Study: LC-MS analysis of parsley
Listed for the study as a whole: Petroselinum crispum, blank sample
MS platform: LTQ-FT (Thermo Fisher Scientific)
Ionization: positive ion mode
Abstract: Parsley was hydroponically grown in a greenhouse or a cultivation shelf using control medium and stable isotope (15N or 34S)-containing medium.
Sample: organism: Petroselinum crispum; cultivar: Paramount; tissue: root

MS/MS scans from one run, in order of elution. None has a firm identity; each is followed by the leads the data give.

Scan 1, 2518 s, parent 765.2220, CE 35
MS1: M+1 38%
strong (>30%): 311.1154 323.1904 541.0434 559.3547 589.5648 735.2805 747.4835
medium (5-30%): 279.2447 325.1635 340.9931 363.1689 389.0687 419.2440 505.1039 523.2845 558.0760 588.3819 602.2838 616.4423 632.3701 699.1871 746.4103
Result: Ion formula probably C33H42NaO19+. This scan alone may not settle the call. Much of the strong signal is not assigned to this ion.

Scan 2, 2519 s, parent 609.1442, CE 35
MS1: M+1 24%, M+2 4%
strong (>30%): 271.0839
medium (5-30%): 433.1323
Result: Ion formula probably C27H29O16+. This scan alone may not settle the call.

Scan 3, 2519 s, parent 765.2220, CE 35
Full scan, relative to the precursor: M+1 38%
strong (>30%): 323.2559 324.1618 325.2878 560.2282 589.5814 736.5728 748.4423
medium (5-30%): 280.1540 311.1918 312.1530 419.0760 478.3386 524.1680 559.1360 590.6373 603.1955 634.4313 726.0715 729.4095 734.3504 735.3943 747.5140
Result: Ion formula probably C33H42NaO19+. This scan alone may not settle the call. Much of the strong signal is not assigned to this ion.

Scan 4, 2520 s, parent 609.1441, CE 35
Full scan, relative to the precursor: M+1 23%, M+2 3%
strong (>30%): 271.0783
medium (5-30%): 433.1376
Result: Ion formula probably C27H29O16+. This scan alone may not settle the call. Much of the strong signal is not assigned to this ion.

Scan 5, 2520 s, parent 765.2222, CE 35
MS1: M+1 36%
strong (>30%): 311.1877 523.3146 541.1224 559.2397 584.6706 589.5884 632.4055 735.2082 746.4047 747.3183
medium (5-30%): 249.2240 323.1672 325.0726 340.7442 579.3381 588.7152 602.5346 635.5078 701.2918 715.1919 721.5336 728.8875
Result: Ion formula probably C33H42NaO19+. This scan alone may not settle the call. Much of the strong signal is not assigned to this ion.

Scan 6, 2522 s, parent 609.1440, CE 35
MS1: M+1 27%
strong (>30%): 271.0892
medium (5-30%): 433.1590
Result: Ion formula probably C27H29O16+. This scan alone may not settle the call. Much of the strong signal is not assigned to this ion.

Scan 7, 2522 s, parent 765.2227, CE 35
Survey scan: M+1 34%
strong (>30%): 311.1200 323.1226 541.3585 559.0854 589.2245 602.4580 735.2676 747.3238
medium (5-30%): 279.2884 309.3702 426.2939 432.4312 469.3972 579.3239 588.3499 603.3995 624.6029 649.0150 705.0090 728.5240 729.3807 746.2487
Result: Ion formula probably C33H42NaO19+. This scan alone may not settle the call. Much of the strong signal is not assigned to this ion.

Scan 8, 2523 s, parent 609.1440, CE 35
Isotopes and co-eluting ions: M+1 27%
strong (>30%): 271.0757 [C19H11O2+]
medium (5-30%): 272.1068 433.1260
Result: Ion formula probably C27H29O16+. This scan alone may not settle the call.
Possible structures for C27H28O16 [M+H]+ (probability): O=C(O)C1OC(Oc2cc3oc(-c4ccccc4)cc(=O)c3c(O)c2OC2OC(CO)C(O)C(O)C2O)C(O)C(O)C1O (0.13); Apigenin 7-glucuronosyl-glucoside, O=C(O)C1OC(OCC2OC(Oc3cc(O)c4c(=O)cc(-c5ccc(O)cc5)oc4c3)C(O)C(O)C2O)C(O)C(O)C1O (0.07); O=C(OC1OC(CO)C(O)C(O)C1O)C1OC(Oc2cc(O)c3c(=O)cc(-c4ccc(O)cc4)oc3c2)C(O)C(O)C1O (0.03); not listed (0.77)

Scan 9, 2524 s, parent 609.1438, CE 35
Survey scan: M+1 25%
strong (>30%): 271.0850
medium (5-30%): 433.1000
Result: Ion formula probably C27H29O16+. This scan alone may not settle the call. Much of the strong signal is not assigned to this ion.

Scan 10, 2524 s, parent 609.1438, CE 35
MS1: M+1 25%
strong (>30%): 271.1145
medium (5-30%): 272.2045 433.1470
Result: Ion formula probably C27H29O16+. This scan alone may not settle the call. Much of the strong signal is not assigned to this ion.

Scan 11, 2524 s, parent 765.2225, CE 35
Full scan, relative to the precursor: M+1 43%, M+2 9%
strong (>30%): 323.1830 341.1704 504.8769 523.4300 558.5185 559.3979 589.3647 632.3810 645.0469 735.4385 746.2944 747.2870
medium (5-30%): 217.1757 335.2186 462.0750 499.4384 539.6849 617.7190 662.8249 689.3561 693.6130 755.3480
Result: Ion formula probably C33H42NaO19+. This scan alone may not settle the call. Much of the strong signal is not assigned to this ion.

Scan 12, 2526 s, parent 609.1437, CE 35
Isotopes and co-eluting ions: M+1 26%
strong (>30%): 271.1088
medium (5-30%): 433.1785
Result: Ion formula C27H29O16+; adduct and structure open. This scan alone may not settle the call. Much of the strong signal is not assigned to this ion.

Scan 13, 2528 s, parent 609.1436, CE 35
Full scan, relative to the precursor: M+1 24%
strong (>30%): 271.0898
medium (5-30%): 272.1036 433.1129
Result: Ion formula C27H29O16+; adduct and structure open. This scan alone may not settle the call. Much of the strong signal is not assigned to this ion.

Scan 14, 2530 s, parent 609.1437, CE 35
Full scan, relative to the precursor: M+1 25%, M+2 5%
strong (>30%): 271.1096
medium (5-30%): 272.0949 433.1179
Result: Ion formula C27H29O16+; adduct and structure open. This scan alone may not settle the call.

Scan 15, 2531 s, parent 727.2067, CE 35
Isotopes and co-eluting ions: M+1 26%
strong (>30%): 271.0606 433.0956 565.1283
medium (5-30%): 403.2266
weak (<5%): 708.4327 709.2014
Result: Ranked ion formulas (unconfirmed): C24H43N2O21S+ (86% of fragment height). Under C24H43N2O21S+: peaks explained: 565.1283 C15H33O20S+, 433.0956 C12H21N2O15+, 403.2266 C19H35N2O5S+.

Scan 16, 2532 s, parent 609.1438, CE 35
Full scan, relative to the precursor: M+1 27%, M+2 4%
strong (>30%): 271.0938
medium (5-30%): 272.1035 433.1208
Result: Ion formula C27H29O16+; adduct and structure open. This scan alone may not settle the call.

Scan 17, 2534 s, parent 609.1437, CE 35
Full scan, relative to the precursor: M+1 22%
strong (>30%): 271.1110 [C20H15O+]
medium (5-30%): 433.2151
Result: Ion C27H29O16+, likely [M+H]+ of C27H28O16; structure open. Class: Flavonoids. This scan alone may not settle the call.
Possible structures for C27H28O16 [M+H]+ (probability): O=C(O)C1OC(Oc2cc(O)c3c(=O)cc(-c4ccc(OC5OC(CO)C(O)C(O)C5O)cc4)oc3c2)C(O)C(O)C1O (in silico) (0.09); O=C(O)C1OC(Oc2ccc(-c3cc(=O)c4c(O)cc(OC5OC(CO)C(O)C(O)C5O)cc4o3)cc2)C(O)C(O)C1O (in silico) (0.05); not listed (0.86)

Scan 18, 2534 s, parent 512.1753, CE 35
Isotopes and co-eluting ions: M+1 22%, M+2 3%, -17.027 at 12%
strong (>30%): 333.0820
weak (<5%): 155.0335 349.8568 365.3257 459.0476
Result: Ranked ion formulas (unconfirmed): C23H30NO12+ (71% of fragment height). Top candidate: [M+NH4]+ of C23H26O12.

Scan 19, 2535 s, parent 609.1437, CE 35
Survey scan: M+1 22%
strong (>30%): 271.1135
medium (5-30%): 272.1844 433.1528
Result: Ion formula C27H29O16+; adduct and structure open. This scan alone may not settle the call.

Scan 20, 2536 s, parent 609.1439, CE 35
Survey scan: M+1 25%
strong (>30%): 271.1019 [C9H19O9+]
medium (5-30%): 433.1253
Result: Ion C27H29O16+, likely [M+H]+ of C27H28O16; structure open. This scan alone may not settle the call.
Possible structures for C27H28O16 [M+H]+ (probability): O=C(O)C1OC(Oc2cc(O)c3c(=O)cc(-c4ccc(OC5OC(CO)C(O)C(O)C5O)cc4)oc3c2)C(O)C(O)C1O (in silico) (0.09); O=C(O)C1OC(Oc2ccc(-c3cc(=O)c4c(O)cc(OC5OC(CO)C(O)C(O)C5O)cc4o3)cc2)C(O)C(O)C1O (in silico) (0.05); not listed (0.86)

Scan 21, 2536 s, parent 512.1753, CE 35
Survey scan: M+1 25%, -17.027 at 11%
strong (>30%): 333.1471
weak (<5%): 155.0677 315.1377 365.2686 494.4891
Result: Ranked ion formulas (unconfirmed): C23H30NO12+ (63% of fragment height). Top candidate: [M+NH4]+ of C23H26O12.

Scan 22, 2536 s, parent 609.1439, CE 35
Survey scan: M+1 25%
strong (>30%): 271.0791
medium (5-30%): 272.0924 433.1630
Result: Ion formula C27H29O16+; adduct and structure open. This scan alone may not settle the call.
